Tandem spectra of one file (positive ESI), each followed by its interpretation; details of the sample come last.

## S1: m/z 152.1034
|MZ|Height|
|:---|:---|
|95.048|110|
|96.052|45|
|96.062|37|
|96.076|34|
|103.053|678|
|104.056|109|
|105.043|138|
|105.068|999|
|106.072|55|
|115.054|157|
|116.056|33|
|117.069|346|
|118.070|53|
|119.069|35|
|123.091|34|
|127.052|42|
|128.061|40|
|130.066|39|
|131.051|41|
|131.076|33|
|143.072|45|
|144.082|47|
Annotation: No annotation. Observed at 100 s.

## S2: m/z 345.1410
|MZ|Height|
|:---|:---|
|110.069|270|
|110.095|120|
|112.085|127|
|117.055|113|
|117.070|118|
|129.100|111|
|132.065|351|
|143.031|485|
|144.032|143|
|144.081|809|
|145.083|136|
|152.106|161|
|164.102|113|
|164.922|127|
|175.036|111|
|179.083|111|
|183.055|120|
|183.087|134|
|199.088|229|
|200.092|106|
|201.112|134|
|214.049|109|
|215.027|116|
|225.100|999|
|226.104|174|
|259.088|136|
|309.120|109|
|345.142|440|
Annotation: Precursor loses 2 H2O to 309.120. By mass alone: 152.106 C9H14NO+, 132.065 C5H10NO3+, 112.085 C5H10N3+, 110.095 C7H12N+. Observed at 101 s.

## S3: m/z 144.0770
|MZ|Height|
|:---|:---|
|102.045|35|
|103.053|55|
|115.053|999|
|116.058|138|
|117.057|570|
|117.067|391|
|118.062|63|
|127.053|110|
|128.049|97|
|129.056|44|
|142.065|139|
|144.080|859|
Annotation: Unassigned. Observed at 102 s.

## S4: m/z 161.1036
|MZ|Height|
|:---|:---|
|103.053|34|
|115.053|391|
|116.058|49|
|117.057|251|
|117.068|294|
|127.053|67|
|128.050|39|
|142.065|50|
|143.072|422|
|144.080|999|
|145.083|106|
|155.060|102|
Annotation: Not annotated. Observed at 102 s.

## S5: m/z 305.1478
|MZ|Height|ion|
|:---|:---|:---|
|100.038|66|C4H6NO2+|
|102.965|46||
|105.069|111|C8H9+|
|110.069|75||
|130.062|75||
|130.961|74||
|132.065|131|C5H10NO3+|
|132.955|46||
|133.031|56||
|134.955|95||
|136.077|59||
|142.016|47||
|143.071|71||
|144.080|999||
|145.083|140||
|146.025|73||
|149.110|87||
|150.072|52||
|156.080|92|C11H10N+|
|165.999|50||
|178.077|48||
|187.094|45||
|197.127|59|C10H17N2O2+|
|210.071|59||
|211.094|129|C11H15O4+ loss of C5H6N2|
|214.081|56||
|302.150|53||
|303.202|47||
Annotation: Likely formula C16H20N2O4 ([M+H]+, ion C16H21N2O4+). Observed at 109 s.

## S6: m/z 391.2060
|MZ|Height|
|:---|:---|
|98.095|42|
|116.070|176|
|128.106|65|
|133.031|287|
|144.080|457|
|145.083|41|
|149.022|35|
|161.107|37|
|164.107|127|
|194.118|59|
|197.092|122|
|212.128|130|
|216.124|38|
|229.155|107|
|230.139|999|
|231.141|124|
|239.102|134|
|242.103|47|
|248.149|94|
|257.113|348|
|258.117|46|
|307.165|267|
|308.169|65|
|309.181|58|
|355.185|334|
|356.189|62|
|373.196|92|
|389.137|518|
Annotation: By mass alone: 128.106 C7H14NO+, 116.070 C5H10NO2+. Observed at 114 s.

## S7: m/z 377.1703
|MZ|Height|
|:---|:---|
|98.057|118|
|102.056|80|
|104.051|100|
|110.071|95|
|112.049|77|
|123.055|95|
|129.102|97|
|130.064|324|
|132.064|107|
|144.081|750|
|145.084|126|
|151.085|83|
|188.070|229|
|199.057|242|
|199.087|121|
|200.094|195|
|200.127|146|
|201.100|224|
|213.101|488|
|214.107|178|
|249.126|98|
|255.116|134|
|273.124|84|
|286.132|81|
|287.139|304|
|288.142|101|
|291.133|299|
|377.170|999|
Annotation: By mass alone: 132.064 C5H10NO3+, 130.064 C9H8N+, 112.049 C4H6N3O+. Possible markers: 130.064 (indole methylene). Observed at 115 s.

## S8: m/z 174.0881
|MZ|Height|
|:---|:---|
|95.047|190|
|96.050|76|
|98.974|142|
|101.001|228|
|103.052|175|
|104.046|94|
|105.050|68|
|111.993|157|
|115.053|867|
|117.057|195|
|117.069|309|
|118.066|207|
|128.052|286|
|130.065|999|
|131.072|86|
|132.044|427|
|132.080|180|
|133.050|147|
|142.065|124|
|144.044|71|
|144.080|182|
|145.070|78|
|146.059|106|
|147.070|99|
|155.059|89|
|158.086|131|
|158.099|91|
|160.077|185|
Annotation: By mass alone: 132.080 C9H10N+. Observed at 119 s.

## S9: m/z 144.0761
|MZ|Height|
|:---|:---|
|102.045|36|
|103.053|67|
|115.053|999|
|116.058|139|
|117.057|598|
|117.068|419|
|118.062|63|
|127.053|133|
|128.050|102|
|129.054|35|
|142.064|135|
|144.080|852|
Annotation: No confident match or formula. Observed at 123 s.

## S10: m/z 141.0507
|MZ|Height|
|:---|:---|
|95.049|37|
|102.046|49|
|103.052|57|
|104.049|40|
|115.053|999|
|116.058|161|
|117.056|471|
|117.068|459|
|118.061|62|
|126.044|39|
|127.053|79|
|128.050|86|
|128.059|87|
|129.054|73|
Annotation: No confident match or formula. Observed at 188 s.

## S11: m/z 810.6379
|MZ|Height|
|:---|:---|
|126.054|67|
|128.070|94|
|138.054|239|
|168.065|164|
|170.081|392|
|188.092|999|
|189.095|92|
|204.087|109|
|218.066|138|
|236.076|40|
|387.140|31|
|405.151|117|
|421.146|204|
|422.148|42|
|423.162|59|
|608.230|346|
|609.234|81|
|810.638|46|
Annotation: By mass alone: 138.054 C7H8NO2+, 128.070 C6H10NO2+, 126.054 C6H8NO2+. Observed at 199 s.

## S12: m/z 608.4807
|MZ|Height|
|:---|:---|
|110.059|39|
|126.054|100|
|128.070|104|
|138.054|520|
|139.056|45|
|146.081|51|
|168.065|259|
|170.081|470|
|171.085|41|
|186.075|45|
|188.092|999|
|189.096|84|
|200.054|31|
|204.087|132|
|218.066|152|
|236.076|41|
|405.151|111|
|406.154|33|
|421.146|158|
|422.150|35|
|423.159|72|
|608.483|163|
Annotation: By mass alone: 138.054 C7H8NO2+, 128.070 C6H10NO2+, 126.054 C6H8NO2+. Observed at 203 s.

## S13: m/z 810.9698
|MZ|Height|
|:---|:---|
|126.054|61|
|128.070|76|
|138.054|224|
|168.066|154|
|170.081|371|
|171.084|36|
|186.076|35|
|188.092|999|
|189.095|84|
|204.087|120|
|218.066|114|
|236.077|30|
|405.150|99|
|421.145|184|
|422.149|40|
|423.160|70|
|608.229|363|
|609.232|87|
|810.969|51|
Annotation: By mass alone: 138.054 C7H8NO2+, 128.070 C6H10NO2+, 126.054 C6H8NO2+. Observed at 203 s.

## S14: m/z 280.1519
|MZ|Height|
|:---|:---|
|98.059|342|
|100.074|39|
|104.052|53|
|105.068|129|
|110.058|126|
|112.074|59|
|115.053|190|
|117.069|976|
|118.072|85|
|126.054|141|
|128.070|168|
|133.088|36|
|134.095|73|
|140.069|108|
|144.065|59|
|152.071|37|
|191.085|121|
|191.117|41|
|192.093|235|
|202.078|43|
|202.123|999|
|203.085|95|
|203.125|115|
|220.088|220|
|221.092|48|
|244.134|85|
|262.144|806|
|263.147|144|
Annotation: Ion formula probably C15H22NO4+. Observed at 208 s.

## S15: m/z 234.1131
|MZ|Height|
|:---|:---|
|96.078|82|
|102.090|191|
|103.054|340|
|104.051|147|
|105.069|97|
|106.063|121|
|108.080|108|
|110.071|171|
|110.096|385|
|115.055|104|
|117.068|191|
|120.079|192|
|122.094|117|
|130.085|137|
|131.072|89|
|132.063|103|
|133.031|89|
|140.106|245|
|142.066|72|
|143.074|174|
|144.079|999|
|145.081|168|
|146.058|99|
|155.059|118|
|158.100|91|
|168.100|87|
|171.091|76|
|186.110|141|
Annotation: Precursor loses CH4S to 186.110. By mass alone: 140.106 C8H14NO+, 110.096 C7H12N+, 108.080 C7H10N+, 105.069 C8H9+, 103.054 C8H7+. Observed at 214 s.

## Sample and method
Source: Photorhabdus or Xenorhabdus
Mass spectrometer: impact
Preparation in this study: Bacterial cultures grown in two media, extracted with methanol, analysed by LC-MS/MS on a Bruker impact qTOF.
Sample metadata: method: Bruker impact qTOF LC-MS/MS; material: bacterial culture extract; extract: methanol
Title: PhotoXeno Thai screen
Keywords: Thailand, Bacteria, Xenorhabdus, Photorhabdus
